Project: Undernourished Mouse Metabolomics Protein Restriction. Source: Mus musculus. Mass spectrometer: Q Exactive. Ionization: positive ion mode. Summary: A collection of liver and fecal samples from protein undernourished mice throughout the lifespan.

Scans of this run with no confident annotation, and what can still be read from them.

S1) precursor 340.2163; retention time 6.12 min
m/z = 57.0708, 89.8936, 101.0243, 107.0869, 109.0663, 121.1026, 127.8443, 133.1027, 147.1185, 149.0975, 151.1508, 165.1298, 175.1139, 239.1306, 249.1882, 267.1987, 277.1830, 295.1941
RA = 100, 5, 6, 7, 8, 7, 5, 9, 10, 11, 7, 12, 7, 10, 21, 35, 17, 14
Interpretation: Losses from the precursor: CH3NO to 295.1941. Fragments with one fitting formula: 101.0243 C4H5O3+, 57.0708 C4H9+.

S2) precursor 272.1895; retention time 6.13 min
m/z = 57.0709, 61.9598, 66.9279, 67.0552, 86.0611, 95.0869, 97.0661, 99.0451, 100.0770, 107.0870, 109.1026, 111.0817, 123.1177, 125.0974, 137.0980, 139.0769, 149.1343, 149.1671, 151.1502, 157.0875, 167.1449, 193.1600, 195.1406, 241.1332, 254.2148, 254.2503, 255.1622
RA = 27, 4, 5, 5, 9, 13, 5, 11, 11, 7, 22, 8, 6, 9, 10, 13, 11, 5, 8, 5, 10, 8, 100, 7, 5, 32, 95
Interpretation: Losses from the precursor: NH3 to 255.1622. Fragments with one fitting formula: 123.1177 C9H15+, 67.0552 C5H7+, 57.0709 C4H9+.

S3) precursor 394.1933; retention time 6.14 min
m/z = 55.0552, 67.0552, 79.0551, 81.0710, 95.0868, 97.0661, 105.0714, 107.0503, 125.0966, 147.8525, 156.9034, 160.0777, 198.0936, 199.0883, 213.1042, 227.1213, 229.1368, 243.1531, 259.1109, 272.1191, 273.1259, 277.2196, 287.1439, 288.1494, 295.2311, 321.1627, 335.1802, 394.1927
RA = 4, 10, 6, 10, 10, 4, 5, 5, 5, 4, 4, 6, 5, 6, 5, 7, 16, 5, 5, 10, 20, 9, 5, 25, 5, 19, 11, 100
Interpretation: Fragments with one fitting formula: 125.0966 C8H13O+, 107.0503 C7H7O+, 81.0710 C6H9+, 79.0551 C6H7+, 67.0552 C5H7+, 55.0552 C4H7+.

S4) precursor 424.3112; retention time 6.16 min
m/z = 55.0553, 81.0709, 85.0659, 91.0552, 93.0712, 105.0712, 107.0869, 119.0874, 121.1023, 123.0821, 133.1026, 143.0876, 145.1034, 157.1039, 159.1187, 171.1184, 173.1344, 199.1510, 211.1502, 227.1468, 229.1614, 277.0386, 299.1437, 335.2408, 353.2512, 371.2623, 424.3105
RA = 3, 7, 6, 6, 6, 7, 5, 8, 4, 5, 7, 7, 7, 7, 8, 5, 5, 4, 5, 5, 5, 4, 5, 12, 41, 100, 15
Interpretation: Fragments with one fitting formula: 91.0552 C7H7+, 81.0709 C6H9+.

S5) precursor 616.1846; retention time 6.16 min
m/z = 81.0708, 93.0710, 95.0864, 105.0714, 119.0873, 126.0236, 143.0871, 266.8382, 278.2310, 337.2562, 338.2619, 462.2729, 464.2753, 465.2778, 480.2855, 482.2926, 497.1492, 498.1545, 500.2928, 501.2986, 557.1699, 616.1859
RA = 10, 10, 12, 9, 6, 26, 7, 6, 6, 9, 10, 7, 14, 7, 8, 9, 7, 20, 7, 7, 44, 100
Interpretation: Fragments with one fitting formula: 95.0864 C7H11+, 93.0710 C7H9+, 81.0708 C6H9+.

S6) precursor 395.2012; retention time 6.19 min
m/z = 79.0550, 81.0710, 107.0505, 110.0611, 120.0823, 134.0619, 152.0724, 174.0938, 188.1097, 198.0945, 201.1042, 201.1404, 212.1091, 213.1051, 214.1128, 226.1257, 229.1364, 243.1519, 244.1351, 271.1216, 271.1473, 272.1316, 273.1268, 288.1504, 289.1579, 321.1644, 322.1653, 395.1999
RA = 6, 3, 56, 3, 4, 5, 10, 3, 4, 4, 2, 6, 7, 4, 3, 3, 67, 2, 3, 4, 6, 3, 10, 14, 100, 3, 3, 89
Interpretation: Tentative composition C20H31N2O4S+.
Annotated peaks: 395.1999 C20H31N2O4S+ precursor | 289.1579 C13H25N2O3S+ | 273.1268 C12H21N2O3S+ | 271.1473 C13H23N2O2S+ | 229.1364 C11H21N2OS+ | 213.1051 C10H17N2OS+ | 212.1091 C11H18NOS+ | 198.0945 C10H16NOS+ | 188.1097 C9H18NOS+ | 79.0550 C6H7+

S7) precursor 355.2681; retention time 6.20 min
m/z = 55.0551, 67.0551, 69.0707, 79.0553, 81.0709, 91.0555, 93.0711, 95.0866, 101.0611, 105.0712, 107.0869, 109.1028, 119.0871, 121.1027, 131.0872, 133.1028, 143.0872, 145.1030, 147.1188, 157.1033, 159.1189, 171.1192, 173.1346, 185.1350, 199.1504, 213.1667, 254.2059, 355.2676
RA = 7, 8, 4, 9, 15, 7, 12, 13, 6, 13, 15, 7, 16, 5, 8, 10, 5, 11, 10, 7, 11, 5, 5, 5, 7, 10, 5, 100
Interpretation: Fragments with one fitting formula: 95.0866 C7H11+, 81.0709 C6H9+, 79.0553 C6H7+, 69.0707 C5H9+, 67.0551 C5H7+, 55.0551 C4H7+.

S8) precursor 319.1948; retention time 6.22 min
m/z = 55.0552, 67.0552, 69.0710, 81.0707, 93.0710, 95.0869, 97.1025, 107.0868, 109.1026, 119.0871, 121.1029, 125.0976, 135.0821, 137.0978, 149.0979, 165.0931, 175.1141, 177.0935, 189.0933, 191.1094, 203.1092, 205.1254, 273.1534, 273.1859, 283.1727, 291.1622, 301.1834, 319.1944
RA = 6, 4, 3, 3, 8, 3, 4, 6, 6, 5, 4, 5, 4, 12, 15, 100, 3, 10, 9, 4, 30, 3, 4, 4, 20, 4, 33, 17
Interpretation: Losses from the precursor: H2O to 301.1834, 2 H2O to 283.1727. Fragments with one fitting formula: 55.0552 C4H7+.

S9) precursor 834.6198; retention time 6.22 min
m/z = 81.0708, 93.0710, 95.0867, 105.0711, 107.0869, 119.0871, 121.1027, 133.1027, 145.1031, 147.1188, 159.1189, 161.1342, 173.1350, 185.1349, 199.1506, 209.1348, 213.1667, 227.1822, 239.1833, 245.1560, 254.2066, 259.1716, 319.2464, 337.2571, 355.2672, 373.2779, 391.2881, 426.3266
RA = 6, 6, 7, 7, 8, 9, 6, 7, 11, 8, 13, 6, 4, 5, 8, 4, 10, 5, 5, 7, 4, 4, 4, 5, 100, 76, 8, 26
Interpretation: Fragments with one fitting formula: 95.0867 C7H11+, 93.0710 C7H9+, 81.0708 C6H9+.

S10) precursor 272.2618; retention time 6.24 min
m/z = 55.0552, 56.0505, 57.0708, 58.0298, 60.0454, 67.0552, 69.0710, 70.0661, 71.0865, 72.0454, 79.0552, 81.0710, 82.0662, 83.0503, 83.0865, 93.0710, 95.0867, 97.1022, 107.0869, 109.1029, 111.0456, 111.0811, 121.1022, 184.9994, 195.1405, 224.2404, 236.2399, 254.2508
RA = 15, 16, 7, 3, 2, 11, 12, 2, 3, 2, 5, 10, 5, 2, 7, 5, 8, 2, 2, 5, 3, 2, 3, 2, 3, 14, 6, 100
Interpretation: Losses from the precursor: H2O to 254.2508. Fragments with one fitting formula: 69.0710 C5H9+, 67.0552 C5H7+, 57.0708 C4H9+, 56.0505 C3H6N+, 55.0552 C4H7+.

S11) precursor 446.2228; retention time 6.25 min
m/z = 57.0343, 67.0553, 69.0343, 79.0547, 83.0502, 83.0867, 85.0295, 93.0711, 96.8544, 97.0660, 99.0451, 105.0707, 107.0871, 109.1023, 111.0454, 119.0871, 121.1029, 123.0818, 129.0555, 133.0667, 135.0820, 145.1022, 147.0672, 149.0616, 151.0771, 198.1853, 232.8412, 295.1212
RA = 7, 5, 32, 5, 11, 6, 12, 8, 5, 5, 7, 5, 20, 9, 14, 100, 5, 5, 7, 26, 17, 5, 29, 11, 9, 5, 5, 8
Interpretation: Fragments with one fitting formula: 129.0555 C6H9O3+, 105.0707 C8H9+, 99.0451 C5H7O2+, 85.0295 C4H5O2+, 83.0502 C5H7O+, 69.0343 C4H5O+, 67.0553 C5H7+, 57.0343 C3H5O+.

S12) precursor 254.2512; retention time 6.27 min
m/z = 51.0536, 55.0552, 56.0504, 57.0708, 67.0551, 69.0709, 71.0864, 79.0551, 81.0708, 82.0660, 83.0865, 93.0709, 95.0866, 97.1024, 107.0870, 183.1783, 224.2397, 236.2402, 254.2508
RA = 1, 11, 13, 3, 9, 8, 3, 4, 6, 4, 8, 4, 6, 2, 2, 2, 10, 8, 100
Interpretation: Losses from the precursor: H2O to 236.2402, CH2O to 224.2397.

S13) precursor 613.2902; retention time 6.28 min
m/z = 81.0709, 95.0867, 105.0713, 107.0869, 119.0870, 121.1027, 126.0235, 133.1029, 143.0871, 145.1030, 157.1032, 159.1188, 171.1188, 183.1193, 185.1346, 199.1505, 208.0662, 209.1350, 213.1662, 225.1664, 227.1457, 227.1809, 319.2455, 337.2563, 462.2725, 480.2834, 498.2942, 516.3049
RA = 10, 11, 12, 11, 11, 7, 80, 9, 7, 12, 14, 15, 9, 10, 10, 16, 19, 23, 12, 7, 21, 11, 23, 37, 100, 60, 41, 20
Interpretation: Fragments with one fitting formula: 81.0709 C6H9+.

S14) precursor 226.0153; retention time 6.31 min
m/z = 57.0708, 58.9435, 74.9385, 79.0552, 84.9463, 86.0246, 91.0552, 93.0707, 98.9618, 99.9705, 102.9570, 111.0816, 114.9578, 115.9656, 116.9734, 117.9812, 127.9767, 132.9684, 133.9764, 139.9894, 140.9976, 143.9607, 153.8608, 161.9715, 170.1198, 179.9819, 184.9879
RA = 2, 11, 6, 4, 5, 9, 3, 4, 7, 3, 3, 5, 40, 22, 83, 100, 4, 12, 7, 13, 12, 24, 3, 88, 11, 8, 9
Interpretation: Likely inorganic or metal-containing ion.

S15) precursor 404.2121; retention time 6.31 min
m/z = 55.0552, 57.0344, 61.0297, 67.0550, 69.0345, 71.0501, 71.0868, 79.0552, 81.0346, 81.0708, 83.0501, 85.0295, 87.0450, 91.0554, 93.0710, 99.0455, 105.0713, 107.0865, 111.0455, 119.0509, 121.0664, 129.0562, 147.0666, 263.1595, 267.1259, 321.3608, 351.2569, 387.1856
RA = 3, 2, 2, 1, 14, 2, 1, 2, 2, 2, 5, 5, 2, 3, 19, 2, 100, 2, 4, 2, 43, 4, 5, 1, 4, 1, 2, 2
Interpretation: Tentative composition C19H34NO6S+. This scan alone may not settle the call.

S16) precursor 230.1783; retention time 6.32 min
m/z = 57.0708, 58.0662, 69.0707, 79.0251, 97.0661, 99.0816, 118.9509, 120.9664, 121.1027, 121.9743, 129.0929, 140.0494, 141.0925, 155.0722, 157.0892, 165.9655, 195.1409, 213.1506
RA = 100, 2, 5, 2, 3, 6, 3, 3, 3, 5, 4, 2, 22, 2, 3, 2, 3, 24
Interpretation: Losses from the precursor: NH3 to 213.1506.

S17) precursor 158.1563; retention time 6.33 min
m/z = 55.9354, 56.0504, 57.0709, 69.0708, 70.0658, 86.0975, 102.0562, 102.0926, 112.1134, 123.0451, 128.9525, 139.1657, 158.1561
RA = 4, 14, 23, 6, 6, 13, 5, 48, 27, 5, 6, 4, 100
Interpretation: Losses from the precursor: C2H6O to 112.1134, C4H8 to 102.0926. Fragments with one fitting formula: 86.0975 C5H12N+, 70.0658 C4H8N+, 69.0708 C5H9+, 57.0709 C4H9+, 56.0504 C3H6N+.

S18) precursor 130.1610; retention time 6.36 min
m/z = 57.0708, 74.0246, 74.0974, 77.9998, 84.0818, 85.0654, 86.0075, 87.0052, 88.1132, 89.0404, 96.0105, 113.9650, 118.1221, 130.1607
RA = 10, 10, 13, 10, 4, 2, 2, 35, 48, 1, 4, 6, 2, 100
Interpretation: Losses from the precursor: C3H6 to 88.1132, C4H8 to 74.0974. Fragments with one fitting formula: 74.0974 C4H12N+, 57.0708 C4H9+.

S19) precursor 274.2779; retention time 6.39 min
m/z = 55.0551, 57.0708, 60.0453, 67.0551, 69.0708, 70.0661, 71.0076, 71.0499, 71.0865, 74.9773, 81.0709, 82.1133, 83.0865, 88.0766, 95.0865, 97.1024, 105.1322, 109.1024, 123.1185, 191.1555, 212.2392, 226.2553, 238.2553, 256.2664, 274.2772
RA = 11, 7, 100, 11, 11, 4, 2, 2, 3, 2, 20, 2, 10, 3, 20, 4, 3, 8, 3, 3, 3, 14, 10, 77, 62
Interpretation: Losses from the precursor: H2O to 256.2664. Fragments with one fitting formula: 69.0708 C5H9+, 67.0551 C5H7+, 60.0453 C2H6NO+, 57.0708 C4H9+, 55.0551 C4H7+.
